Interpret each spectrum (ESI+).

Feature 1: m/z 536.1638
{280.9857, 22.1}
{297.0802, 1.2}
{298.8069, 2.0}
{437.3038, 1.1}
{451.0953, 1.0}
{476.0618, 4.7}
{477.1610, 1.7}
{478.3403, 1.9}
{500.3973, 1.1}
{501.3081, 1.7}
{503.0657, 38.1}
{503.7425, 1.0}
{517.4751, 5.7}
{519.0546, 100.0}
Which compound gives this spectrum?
Likely siloxane background ion. This scan alone may not settle the call. Observed at 80.9 min.

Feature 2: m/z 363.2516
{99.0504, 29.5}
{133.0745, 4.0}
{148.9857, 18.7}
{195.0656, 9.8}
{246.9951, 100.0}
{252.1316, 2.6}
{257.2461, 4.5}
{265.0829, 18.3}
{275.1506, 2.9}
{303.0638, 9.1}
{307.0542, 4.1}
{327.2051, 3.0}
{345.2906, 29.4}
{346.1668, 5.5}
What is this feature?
Tentative composition C22H35O4+. Much of the strong signal is not assigned to this ion. Observed at 77.5 min.

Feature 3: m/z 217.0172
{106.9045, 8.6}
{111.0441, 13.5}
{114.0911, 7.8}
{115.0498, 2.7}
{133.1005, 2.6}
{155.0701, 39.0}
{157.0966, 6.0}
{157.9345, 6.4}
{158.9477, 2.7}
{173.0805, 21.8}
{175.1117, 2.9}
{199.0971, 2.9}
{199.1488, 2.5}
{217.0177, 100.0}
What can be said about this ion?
Fragments with one fitting formula: 111.0441 C6H7O2+. No formula scored well. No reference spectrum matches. Observed at 77.8 min.

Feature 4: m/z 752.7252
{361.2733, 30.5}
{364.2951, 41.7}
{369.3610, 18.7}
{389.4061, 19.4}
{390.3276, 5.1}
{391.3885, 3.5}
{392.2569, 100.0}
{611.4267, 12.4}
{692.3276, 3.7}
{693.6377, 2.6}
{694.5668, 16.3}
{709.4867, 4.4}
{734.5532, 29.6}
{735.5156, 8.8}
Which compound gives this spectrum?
Tentative composition C51H94NO2+. Observed at 76.3 min.

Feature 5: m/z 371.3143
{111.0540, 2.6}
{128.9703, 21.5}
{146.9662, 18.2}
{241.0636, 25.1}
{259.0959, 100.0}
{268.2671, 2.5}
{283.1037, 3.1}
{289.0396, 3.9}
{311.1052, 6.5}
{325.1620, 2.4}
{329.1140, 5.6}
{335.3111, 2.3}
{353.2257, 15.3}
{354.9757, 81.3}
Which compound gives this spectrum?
Ion formula C22H43O4+; adduct and structure open. This scan alone may not settle the call. Much of the strong signal is not assigned to this ion. Observed at 78.2 min.

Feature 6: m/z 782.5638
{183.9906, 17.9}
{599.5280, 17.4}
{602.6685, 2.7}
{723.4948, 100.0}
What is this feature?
A weak lead: PC 34:1, C42H82NO8P, [M+Na]+. Observed at 79.6 min.
Peak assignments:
723.4948 = C39H73NaO8P+ loss of C3H9N

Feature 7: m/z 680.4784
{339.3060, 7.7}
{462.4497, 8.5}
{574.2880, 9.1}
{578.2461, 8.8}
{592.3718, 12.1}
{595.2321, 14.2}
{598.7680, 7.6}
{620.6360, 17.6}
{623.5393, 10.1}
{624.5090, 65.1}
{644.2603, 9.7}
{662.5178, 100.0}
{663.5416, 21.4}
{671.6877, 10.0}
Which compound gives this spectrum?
Tentative composition C42H67NO4P+. This ion alone may not settle the call. Much of the strong signal is not assigned to this ion. Observed at 81.9 min.

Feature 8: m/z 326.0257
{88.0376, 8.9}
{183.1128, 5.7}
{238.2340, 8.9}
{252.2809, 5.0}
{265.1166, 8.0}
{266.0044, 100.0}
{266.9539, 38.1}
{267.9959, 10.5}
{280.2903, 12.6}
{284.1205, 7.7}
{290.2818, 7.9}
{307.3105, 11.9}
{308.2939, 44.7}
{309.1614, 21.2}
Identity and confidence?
Losses from the precursor: C3H9N to 266.9539, C2H4O2 to 266.0044. No formula scored well. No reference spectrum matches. Observed at 78.1 min.

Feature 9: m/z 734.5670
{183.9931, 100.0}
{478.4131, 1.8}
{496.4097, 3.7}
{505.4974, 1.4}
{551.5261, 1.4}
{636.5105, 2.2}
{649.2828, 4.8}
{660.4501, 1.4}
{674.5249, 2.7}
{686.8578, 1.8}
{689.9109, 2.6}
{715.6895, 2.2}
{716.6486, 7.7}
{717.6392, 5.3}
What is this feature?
Ion formula C40H81NO8P+; adduct and structure open. This scan alone may not settle the call. Observed at 85.5 min.

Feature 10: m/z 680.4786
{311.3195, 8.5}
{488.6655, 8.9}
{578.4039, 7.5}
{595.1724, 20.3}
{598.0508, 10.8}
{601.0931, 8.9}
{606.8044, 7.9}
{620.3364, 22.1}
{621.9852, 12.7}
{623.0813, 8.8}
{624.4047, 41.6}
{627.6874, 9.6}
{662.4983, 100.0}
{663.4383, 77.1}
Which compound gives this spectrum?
Tentative composition C42H67NO4P+. This ion alone may not settle the call. Observed at 84.2 min.

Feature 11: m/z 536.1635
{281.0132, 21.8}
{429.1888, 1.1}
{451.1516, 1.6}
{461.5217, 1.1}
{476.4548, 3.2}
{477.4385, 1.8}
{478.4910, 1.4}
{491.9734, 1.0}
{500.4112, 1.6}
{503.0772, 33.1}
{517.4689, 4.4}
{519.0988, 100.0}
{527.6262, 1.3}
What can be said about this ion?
Likely siloxane background ion. This scan alone may not settle the call. Observed at 79.8 min.

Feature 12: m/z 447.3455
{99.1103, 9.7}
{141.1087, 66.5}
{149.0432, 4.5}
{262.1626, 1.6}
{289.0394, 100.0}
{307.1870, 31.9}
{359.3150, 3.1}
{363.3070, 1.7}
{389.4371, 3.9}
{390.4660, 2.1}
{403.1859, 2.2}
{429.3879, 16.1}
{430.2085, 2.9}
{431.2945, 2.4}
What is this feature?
Tentative composition C28H47O4+. This scan alone may not settle the call. Much of the strong signal is not assigned to this ion. Observed at 84.7 min.

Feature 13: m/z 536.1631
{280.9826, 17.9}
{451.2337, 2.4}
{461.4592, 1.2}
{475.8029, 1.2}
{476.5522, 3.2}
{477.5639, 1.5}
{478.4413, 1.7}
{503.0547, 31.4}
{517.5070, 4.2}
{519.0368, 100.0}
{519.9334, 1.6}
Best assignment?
Likely siloxane background ion. This scan alone may not settle the call. Observed at 87.6 min.

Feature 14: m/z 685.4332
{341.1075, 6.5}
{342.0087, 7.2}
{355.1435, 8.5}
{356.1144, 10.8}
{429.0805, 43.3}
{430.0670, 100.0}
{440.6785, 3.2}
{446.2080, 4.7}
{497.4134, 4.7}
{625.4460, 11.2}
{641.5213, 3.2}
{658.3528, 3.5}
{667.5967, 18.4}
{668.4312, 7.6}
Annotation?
Ion formula C42H63NaO4P+; adduct and structure open. This ion alone may not settle the call. Observed at 83.1 min.

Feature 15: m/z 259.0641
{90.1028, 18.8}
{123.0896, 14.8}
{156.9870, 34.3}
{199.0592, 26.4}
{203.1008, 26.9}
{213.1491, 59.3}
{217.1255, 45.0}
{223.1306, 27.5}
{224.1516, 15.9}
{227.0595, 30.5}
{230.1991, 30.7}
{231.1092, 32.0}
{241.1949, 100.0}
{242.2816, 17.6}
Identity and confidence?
No formula scored well. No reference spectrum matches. Observed at 85.5 min.

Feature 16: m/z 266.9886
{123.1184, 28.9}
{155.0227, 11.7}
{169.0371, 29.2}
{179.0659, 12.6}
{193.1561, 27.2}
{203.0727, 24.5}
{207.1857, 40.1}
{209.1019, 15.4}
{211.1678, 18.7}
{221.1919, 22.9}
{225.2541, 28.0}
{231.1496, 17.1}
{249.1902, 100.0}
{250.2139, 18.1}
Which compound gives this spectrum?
Likely inorganic or metal-containing ion. This scan alone may not settle the call. Observed at 89.3 min.

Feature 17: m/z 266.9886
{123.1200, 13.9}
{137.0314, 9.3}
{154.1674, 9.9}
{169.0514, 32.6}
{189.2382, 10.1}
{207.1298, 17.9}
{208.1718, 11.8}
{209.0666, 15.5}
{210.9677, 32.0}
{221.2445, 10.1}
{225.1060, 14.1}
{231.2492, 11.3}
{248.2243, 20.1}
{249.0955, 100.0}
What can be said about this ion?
Likely inorganic or metal-containing ion. This scan alone may not settle the call. Observed at 78.0 min.

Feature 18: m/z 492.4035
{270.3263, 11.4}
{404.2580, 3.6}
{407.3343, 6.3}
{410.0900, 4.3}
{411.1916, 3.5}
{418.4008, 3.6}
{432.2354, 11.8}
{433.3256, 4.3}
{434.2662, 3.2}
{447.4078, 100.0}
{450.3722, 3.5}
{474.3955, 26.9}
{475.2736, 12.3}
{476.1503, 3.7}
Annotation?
Tentative composition C30H54NO4+. Observed at 87.4 min.
Peak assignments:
474.3955 = C30H52NO3+ loss of H2O
447.4078 = C29H53NO2+•

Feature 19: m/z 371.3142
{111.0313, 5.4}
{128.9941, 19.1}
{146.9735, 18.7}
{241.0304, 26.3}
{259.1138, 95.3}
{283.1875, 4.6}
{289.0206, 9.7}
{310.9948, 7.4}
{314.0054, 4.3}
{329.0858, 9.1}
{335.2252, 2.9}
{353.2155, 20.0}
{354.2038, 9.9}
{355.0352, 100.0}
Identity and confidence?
Ion formula C22H43O4+; adduct and structure open. This scan alone may not settle the call. Much of the strong signal is not assigned to this ion. Observed at 83.1 min.

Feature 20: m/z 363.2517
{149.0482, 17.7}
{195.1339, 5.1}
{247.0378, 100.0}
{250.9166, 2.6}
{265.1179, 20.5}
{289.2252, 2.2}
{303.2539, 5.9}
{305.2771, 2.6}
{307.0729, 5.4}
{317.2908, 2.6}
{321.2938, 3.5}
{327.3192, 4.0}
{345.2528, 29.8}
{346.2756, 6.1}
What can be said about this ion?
Tentative composition C22H35O4+. Much of the strong signal is not assigned to this ion. Observed at 76.2 min.

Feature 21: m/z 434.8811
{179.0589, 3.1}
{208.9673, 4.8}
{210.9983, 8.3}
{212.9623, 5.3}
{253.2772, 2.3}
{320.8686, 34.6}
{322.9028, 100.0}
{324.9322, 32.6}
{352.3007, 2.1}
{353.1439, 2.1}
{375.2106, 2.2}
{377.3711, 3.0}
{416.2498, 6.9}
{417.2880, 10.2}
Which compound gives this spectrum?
Likely inorganic or metal-containing ion. This scan alone may not settle the call. Observed at 86.9 min.

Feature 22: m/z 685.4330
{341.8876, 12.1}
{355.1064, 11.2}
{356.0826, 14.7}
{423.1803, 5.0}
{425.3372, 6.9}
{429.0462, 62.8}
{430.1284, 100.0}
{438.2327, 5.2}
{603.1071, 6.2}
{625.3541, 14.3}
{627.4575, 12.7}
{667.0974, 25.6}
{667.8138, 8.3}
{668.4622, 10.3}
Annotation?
Ion formula C42H63NaO4P+; adduct and structure open. This ion alone may not settle the call. Observed at 86.4 min.

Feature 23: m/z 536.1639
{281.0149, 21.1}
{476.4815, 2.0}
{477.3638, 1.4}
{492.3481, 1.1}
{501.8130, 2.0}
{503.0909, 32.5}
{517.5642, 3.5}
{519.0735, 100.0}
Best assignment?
Likely siloxane background ion. This scan alone may not settle the call. Observed at 78.6 min.

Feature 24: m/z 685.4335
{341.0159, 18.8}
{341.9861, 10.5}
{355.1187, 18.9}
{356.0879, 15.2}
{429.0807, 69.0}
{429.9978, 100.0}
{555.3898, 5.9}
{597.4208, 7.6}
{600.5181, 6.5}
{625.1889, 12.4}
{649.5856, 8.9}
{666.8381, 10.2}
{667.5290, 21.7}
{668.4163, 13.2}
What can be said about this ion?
Ion formula C42H63NaO4P+; adduct and structure open. This ion alone may not settle the call. Observed at 84.2 min.

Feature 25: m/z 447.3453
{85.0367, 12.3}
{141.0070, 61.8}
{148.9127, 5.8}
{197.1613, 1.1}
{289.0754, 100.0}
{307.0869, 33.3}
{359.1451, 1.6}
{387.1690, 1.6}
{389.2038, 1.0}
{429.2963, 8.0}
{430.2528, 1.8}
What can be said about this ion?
Tentative composition C28H47O4+. This scan alone may not settle the call. Much of the strong signal is not assigned to this ion. Observed at 82.5 min.

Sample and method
Species: Mus musculus
Acquired on: LTQ Orbitrap Velos
Study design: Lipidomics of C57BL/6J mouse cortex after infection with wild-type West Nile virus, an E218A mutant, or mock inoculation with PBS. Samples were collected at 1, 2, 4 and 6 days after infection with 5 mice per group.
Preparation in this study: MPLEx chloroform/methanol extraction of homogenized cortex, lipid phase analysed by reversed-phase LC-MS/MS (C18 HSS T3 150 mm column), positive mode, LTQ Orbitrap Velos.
Sample: extract: MPLEx chloroform/methanol, lipid phase; material: brain cortex; treatment: wild-type West Nile virus; time: 6 days; method: LC-MS/MS lipidomics, positive mode, C18 150 mm; strain: C57BL/6J
Dataset: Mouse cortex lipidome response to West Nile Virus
